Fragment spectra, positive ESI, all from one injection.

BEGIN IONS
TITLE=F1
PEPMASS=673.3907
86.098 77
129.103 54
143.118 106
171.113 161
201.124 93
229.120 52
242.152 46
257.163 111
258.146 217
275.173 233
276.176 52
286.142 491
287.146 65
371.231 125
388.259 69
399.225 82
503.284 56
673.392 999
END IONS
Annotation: [M+H]+ of C29H52N8O10; a weak lead is CCC(C)C(NC(=O)C(CC(=O)O)NC(=O)C(CC(C)C)NC(=O)CN)C(=O)NC(CCC(N)=O)C(=O)NC(CCCCN)C(=O)O or something close to it. Class: Carboxylic acids and derivatives. (p = 0.52). RT 2.4 min.
Peak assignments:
  86.098 C5H12N+
  129.103 C6H13N2O+
  143.118 C7H15N2O+
  171.113 C8H15N2O2+
  201.124 C9H17N2O3+
  242.152 C11H20N3O3+
  257.163 C11H21N4O3+
  673.392 precursor
Structure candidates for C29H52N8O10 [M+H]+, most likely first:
  CCC(C)C(NC(=O)C(CC(=O)O)NC(=O)C(CC(C)C)NC(=O)CN)C(=O)NC(CCC(N)=O)C(=O)NC(CCCCN)C(=O)O, p=35%
  something else, p=65%

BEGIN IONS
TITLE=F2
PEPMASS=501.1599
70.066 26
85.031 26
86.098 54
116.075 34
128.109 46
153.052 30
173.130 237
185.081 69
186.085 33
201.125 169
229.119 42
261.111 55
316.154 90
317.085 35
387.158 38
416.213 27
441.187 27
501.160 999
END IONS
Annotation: By mass alone: 128.109 C7H14NO+, 86.098 C5H12N+, 70.066 C4H8N+. No formula scored well. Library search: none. RT 2.5 min.

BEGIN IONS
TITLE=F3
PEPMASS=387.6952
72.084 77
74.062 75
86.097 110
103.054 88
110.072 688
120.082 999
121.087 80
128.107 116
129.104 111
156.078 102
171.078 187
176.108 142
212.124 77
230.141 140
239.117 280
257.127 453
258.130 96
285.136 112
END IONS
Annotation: By mass alone: 129.104 C6H13N2O+, 120.082 C8H10N+, 103.054 C8H7+, 86.097 C5H12N+. No formula scored well. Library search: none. RT 2.6 min.

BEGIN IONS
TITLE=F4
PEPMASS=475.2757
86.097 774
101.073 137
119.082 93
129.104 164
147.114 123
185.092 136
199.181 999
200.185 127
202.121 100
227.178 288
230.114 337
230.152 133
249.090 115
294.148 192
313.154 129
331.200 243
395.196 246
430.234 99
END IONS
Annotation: By mass alone: 86.097 C5H12N+. No formula scored well. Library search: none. RT 2.6 min.

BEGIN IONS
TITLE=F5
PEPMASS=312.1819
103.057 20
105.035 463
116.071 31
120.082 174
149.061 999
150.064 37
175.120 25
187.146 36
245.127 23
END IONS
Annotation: Ranked ion formulas (unconfirmed): C16H26NO5+ 0.67. Under C16H26NO5+: peaks explained: 149.061 C9H9O2+, 120.082 C8H10N+, 105.035 C7H5O+. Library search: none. RT 2.7 min.

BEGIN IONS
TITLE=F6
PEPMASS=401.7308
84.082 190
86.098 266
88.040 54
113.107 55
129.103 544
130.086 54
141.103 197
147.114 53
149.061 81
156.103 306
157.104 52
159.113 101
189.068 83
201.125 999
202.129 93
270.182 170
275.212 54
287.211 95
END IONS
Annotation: By mass alone: 113.107 C6H13N2+, 88.040 C3H6NO2+, 86.098 C5H12N+, 84.082 C5H10N+. No formula scored well. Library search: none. RT 2.7 min.

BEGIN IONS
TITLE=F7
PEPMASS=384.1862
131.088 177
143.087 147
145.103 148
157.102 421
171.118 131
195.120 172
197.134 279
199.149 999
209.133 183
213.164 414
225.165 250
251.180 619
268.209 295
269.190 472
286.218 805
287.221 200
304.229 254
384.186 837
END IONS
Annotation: Likely formula C19H29NO5S ([M+H]+, ion C19H30NO5S+). Class: Steroids and steroid derivatives. (p = 0.86). RT 2.7 min.
Peak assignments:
  131.088 C10H11+
  143.087 C11H11+
  145.103 C11H13+
  157.102 C12H13+
  171.118 C13H15+
  195.120 C15H15+
  197.134 C15H17+
  199.149 C15H19+
  209.133 C16H17+
  213.164 C16H21+
  225.165 C17H21+
  286.218 C19H28NO+
  304.229 C19H30NO2+
  384.186 precursor

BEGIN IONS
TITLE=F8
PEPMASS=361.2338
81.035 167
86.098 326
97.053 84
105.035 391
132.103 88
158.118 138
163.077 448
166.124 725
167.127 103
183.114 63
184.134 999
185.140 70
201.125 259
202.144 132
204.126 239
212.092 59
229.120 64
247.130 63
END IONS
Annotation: Likely formula C17H32N2O6 ([M+H]+, ion C17H33N2O6+). Class: Carboxylic acids and derivatives. (p = 0.88). RT 2.8 min.
Peak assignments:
  86.098 C5H12N+
  105.035 C7H5O+
  132.103 C6H14NO2+
  158.118 C8H16NO2+
  163.077 C10H11O2+
  166.124 C10H16NO+
  183.114 C9H15N2O2+
  184.134 C10H18NO2+
  201.125 C9H17N2O3+
  202.144 C10H20NO3+
  229.120 C10H17N2O4+
  247.130 C10H19N2O5+

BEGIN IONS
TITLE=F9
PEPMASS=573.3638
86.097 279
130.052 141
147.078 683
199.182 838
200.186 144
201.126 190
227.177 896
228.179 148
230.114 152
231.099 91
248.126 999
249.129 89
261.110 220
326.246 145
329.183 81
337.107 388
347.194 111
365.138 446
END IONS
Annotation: [M+H]+ of C26H48N6O8; a weak lead is CCC(C)C(NC(=O)C(N)CC(C)C)C(=O)NC(C(=O)NC(C(=O)NC(CCC(N)=O)C(=O)O)C(C)O)C(C)C or something close to it. (p = 0.52). RT 2.8 min.
Peak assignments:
  86.097 C5H12N+
  147.078 C5H11N2O3+
  199.182 C11H23N2O+
  201.126 C9H17N2O3+
  227.177 C12H23N2O2+
  230.114 C9H16N3O4+
  248.126 C9H18N3O5+
  326.246 C17H32N3O3+
  329.183 C14H25N4O5+
  347.194 C14H27N4O6+
Structure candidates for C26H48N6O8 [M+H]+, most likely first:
  CCC(C)C(NC(=O)C(N)CC(C)C)C(=O)NC(C(=O)NC(C(=O)NC(CCC(N)=O)C(=O)O)C(C)O)C(C)C, p=25%
  something else, p=75%

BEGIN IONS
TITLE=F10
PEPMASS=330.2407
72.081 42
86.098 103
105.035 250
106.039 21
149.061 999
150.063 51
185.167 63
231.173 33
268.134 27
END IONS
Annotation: By mass alone: 86.098 C5H12N+. Ranked ion formulas (unconfirmed): C16H32N3O4+ 0.49. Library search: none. RT 2.8 min.

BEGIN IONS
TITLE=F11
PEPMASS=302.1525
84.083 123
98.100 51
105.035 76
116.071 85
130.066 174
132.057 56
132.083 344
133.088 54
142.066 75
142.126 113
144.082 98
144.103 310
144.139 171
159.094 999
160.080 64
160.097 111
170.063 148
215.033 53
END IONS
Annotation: Likely trp-pro, NC(Cc1c[nH]c2ccccc12)C(=O)N1CCCC1C(=O)O or a close isomer (C16H19N3O3, [M+H]+). Class: Carboxylic acids and derivatives. (p = 0.80). RT 2.8 min.
Peak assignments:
  105.035 C7H5O+
  116.071 C5H10NO2+
  130.066 C9H8N+
  132.083 C9H10N+
  142.066 C10H8N+
  144.082 C10H10N+
  144.103 C7H14NO2+
  159.094 C10H11N2+
Structure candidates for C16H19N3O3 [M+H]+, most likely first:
  trp-pro, NC(Cc1c[nH]c2ccccc12)C(=O)N1CCCC1C(=O)O, p=80%
  something else, p=20%

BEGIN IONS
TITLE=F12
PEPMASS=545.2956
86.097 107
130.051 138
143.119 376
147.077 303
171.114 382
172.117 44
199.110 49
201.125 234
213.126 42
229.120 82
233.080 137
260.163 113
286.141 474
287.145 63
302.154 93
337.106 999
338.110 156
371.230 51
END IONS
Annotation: Likely formula C23H40N6O9 ([M+H]+, ion C23H41N6O9+). A better scan would help confirm this. (p = 0.91). RT 2.9 min.
Peak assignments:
  86.097 C5H12N+
  130.051 C5H8NO3+
  143.119 C7H15N2O+
  147.077 C5H11N2O3+
  171.114 C8H15N2O2+
  199.110 C9H15N2O3+
  201.125 C9H17N2O3+
  213.126 C10H17N2O3+
  260.163 C11H22N3O4+
  286.141 C12H20N3O5+

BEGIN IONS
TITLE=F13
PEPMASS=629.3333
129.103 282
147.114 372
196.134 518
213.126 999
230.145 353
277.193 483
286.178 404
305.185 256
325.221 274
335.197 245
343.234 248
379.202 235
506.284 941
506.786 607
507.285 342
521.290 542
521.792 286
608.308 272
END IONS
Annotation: No formula scored well. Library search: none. RT 2.9 min.

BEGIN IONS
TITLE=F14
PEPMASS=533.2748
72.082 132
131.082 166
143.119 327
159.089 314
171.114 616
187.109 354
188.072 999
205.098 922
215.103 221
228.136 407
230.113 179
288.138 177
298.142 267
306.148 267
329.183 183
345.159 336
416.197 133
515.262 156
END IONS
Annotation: Likely CC(NC(=O)C(N)C(C)C)C(=O)NCC(=O)NC(C(=O)NC(Cc1c[nH]c2ccccc12)C(=O)O)C(C)O or a close isomer (C25H36N6O7, [M+H]+). Class: Polypeptides. (p = 0.71). RT 2.9 min.
Peak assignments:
  72.082 C4H10N+
  131.082 C5H11N2O2+
  143.119 C7H15N2O+
  159.089 C5H11N4O2+
  171.114 C8H15N2O2+
  187.109 C8H15N2O3+
  188.072 C11H10NO2+
  205.098 C11H13N2O2+
  215.103 C9H15N2O4+
  228.136 C10H18N3O3+
  298.142 C13H20N3O5+
  306.148 C15H20N3O4+
  329.183 C14H25N4O5+
  345.159 C17H21N4O4+
  416.197 C20H26N5O5+
  515.262 C25H35N6O6+
Structure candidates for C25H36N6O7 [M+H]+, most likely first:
  CC(NC(=O)C(N)C(C)C)C(=O)NCC(=O)NC(C(=O)NC(Cc1c[nH]c2ccccc12)C(=O)O)C(C)O, p=71%
  something else, p=29%

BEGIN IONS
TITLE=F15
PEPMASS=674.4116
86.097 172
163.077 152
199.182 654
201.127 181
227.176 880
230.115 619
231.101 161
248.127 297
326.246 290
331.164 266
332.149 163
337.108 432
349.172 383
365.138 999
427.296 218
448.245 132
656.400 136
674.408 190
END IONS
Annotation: [M+H]+ of C30H55N7O10; a weak lead is CCC(C)C(NC(=O)C(N)CC(C)C)C(=O)NC(C(=O)NC(C(=O)NC(CCC(N)=O)C(=O)NC(C(=O)O)C(C)O)C(C)O)C(C)C or something close to it. (p = 0.52). RT 2.9 min.
Peak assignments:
  86.097 C5H12N+
  163.077 C10H11O2+
  199.182 C11H23N2O+
  227.176 C12H23N2O2+
  326.246 C17H32N3O3+
  448.245 C18H34N5O8+
  656.400 C30H54N7O9+
  674.408 precursor
Structure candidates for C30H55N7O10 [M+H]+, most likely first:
  CCC(C)C(NC(=O)C(N)CC(C)C)C(=O)NC(C(=O)NC(C(=O)NC(CCC(N)=O)C(=O)NC(C(=O)O)C(C)O)C(C)O)C(C)C, p=26%
  CCC(C)C(N)C(=O)NC(C(=O)NC(C(=O)NC(C(=O)NC(CCC(N)=O)C(=O)NC(C(=O)O)C(C)O)C(C)O)C(C)C)C(C)CC, p=24%
  CC(C)CC(N)C(=O)NC(CC(C)C)C(=O)NC(C(=O)NC(C(=O)NC(CCC(N)=O)C(=O)NC(C(=O)O)C(C)O)C(C)O)C(C)C (in silico), p=3%
  something else, p=47%

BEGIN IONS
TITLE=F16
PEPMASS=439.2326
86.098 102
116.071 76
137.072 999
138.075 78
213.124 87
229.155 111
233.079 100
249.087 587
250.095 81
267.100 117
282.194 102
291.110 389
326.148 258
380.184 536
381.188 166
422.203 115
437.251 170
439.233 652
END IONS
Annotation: By mass alone: 116.071 C5H10NO2+, 86.098 C5H12N+. No formula scored well. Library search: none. RT 2.9 min.

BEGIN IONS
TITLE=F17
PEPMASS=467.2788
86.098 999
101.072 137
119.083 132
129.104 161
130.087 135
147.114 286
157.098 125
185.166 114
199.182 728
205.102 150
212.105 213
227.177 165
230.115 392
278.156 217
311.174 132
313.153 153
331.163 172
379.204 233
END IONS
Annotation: By mass alone: 129.104 C6H13N2O+, 101.072 C4H9N2O+, 86.098 C5H12N+. No formula scored well. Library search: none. RT 2.9 min.

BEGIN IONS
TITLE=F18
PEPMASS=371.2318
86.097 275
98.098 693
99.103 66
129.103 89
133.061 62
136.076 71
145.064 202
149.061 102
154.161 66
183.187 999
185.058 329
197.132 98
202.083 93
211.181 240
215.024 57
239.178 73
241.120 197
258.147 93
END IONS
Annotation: By mass alone: 154.161 C10H20N+, 98.098 C6H12N+, 86.097 C5H12N+. No formula scored well. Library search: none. RT 3.0 min.

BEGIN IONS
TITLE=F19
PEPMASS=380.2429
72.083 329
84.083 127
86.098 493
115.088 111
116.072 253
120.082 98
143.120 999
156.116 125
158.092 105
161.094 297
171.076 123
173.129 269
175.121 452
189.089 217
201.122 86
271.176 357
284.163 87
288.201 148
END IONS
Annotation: By mass alone: 143.120 C7H15N2O+, 120.082 C8H10N+, 116.072 C5H10NO2+, 115.088 C5H11N2O+, 86.098 C5H12N+, 84.083 C5H10N+. No formula scored well. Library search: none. RT 3.0 min.

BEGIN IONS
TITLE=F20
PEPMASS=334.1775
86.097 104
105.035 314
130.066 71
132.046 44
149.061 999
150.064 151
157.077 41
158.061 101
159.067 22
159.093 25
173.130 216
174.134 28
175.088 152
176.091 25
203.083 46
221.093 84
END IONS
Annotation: By mass alone: 130.066 C9H8N+, 86.097 C5H12N+. Ranked ion formulas (unconfirmed): C17H24N3O4+ 0.41. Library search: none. RT 3.1 min.

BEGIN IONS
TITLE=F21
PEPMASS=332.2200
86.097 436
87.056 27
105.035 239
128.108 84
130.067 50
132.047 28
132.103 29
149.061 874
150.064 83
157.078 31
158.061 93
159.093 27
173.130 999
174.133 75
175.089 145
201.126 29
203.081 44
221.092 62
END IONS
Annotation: [M+H]+ of C15H29N3O5; a weak lead is Ser-Leu-Ile, CCC(C)C(NC(=O)C(CC(C)C)NC(=O)C(N)CO)C(=O)O or something close to it. Class: Carboxylic acids and derivatives. (p = 0.50). RT 3.1 min.
Peak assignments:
  86.097 C5H12N+
  105.035 C7H5O+
  128.108 C7H14NO+
  130.067 C9H8N+
  149.061 C9H9O2+
  158.061 C10H8NO+
  173.130 C8H17N2O2+
  175.089 C10H11N2O+
Structure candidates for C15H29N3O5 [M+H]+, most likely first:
  Ser-Leu-Leu, CC(C)CC(NC(=O)C(CC(C)C)NC(=O)C(N)CO)C(=O)O, p=15%
  Ser-Ile-Leu, CCC(C)C(NC(=O)C(N)CO)C(=O)NC(CC(C)C)C(=O)O, p=5%
  Ser-Leu-Ile, CCC(C)C(NC(=O)C(CC(C)C)NC(=O)C(N)CO)C(=O)O, p=4%
  Ser-Ile-Ile, CCC(C)C(NC(=O)C(NC(=O)C(N)CO)C(C)CC)C(=O)O, p=4%
  something else, p=72%

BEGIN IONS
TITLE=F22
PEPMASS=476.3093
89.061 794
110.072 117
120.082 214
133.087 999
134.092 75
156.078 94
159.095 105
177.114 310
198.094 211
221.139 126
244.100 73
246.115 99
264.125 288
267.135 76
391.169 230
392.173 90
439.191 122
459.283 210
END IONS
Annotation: Best ion formula, uncertain: C20H46NO11+. Class: Organooxygen compounds. (p = 0.89). RT 3.1 min.
Peak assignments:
  89.061 C4H9O2+
  133.087 C6H13O3+
  177.114 C8H17O4+
  198.094 C13H12NO+
  221.139 C10H21O5+
  246.115 C14H16NO3+
  459.283 C20H43O11+

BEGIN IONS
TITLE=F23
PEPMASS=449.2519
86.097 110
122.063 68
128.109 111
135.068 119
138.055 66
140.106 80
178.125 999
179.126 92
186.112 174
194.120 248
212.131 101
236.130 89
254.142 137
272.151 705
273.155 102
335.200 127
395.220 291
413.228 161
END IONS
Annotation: Likely formula C20H36N2O9 ([M+H]+, ion C20H37N2O9+). Class: Carboxylic acids and derivatives. (p = 0.88). RT 3.1 min.
Peak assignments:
  86.097 C5H12N+
  128.109 C7H14NO+
  138.055 C7H8NO2+
  178.125 C11H16NO+
  186.112 C9H16NO3+
  194.120 C11H16NO2+
  212.131 C11H18NO3+
  236.130 C13H18NO3+
  254.142 C13H20NO4+
  272.151 C13H22NO5+
  335.200 C18H27N2O4+
  395.220 C20H31N2O6+
  413.228 C20H33N2O7+

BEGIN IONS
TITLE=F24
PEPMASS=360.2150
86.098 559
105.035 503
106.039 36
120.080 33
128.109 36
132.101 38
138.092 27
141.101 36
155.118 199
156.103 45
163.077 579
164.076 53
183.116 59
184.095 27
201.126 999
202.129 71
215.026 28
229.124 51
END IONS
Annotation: [M+H]+ of C16H29N3O6; a weak lead is Asp-Leu-Ile, CCC(C)C(NC(=O)C(CC(C)C)NC(=O)C(N)CC(=O)O)C(=O)O or something close to it. Class: Polypeptides. A better scan would help confirm this. (p = 0.50). RT 3.2 min.
Peak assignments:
  86.098 C5H12N+
  105.035 C7H5O+
  155.118 C8H15N2O+
  156.103 C8H14NO2+
  163.077 C10H11O2+
  201.126 C9H17N2O3+
  229.124 C15H17O2+
Structure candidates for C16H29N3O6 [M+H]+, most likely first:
  Asp-Ile-Ile, CCC(C)C(NC(=O)C(NC(=O)C(N)CC(=O)O)C(C)CC)C(=O)O, p=10%
  Asp-Leu-Ile, CCC(C)C(NC(=O)C(CC(C)C)NC(=O)C(N)CC(=O)O)C(=O)O, p=7%
  Asp-Leu-Leu, CC(C)CC(NC(=O)C(CC(C)C)NC(=O)C(N)CC(=O)O)C(=O)O, p=7%
  Asp-Ile-Leu, CCC(C)C(NC(=O)C(N)CC(=O)O)C(=O)NC(CC(C)C)C(=O)O, p=7%
  something else, p=69%

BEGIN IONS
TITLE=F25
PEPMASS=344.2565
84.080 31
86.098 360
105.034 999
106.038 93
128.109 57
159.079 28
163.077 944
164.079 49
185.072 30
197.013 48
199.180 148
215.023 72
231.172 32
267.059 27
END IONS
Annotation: Likely formula C17H33N3O4 ([M+H]+, ion C17H34N3O4+). A better scan would help confirm this. (p = 0.92). RT 3.2 min.
Peak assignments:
  86.098 C5H12N+
  105.034 C7H5O+
  128.109 C7H14NO+
  163.077 C10H11O2+
Structure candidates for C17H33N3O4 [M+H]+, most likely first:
  Leu-Leu-Val, CC(C)CC(N)C(=O)NC(CC(C)C)C(=O)NC(C(=O)O)C(C)C, p=5%
  Ile-Leu-Val, CCC(C)C(N)C(=O)NC(CC(C)C)C(=O)NC(C(=O)O)C(C)C, p=3%
  Leu-Ile-Val, CCC(C)C(NC(=O)C(N)CC(C)C)C(=O)NC(C(=O)O)C(C)C, p=3%
  something else, p=89%

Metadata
Sample origin: Homo sapiens
Instrument: maXis
Preparation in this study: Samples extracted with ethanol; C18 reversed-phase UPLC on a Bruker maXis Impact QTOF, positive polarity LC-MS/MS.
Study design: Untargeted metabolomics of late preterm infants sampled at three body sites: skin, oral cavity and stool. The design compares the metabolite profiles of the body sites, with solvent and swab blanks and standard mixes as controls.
Clinical group: healthy late preterm infant
Method: C18 RP-UPLC maXis Impact positive mode
Material: feces
